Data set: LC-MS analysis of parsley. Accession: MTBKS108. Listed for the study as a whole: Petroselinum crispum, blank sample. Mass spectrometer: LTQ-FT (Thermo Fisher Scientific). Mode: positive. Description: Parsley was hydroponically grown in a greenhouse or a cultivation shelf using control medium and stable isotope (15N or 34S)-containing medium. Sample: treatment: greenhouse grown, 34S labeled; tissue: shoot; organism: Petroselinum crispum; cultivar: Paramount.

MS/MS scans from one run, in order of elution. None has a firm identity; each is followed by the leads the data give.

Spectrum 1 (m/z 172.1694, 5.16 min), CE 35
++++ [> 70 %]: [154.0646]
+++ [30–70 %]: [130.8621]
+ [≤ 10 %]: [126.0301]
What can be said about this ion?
Tentative composition C10H22NO+. Some main peaks are unassigned, so the spectrum may be mixed.

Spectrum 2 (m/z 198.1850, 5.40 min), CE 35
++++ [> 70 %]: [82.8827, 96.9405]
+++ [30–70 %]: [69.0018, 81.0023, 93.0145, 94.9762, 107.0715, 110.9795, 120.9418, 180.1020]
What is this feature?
Tentative composition C12H24NO+. A better scan would help confirm this. Some main peaks are unassigned, so the spectrum may be mixed.

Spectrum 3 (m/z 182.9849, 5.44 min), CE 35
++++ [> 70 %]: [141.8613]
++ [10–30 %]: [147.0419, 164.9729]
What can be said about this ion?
Reads as inorganic or metal-containing ion. (p = 0.65) The spectrum may be mixed.

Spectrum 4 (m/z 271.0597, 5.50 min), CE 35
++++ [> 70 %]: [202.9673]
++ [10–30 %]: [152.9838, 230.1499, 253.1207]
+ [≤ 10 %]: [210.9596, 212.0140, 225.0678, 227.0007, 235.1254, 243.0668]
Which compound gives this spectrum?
Tentative composition C15H11O5+. A better scan would help confirm this. Some main peaks are unassigned, so the spectrum may be mixed.

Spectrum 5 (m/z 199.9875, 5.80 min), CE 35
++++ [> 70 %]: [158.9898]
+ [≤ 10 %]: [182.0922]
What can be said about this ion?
Reads as inorganic or metal-containing ion. A better scan would help confirm this. (p = 0.78)

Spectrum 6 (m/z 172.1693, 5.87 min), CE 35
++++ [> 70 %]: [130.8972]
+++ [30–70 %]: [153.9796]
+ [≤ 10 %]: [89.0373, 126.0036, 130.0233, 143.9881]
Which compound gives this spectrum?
Tentative composition C10H22NO+. A better scan would help confirm this. Some main peaks are unassigned, so the spectrum may be mixed.

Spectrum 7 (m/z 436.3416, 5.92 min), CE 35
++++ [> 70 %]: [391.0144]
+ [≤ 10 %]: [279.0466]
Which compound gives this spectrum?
Tentative composition C26H46NO4+. Some main peaks are unassigned, so the spectrum may be mixed.

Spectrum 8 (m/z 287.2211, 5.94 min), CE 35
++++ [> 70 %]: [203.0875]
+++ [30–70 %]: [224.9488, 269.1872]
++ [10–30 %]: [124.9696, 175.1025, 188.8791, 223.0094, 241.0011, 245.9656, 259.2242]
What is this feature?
Tentative composition C16H31O4+. A better scan would help confirm this. Some main peaks are unassigned, so the spectrum may be mixed.
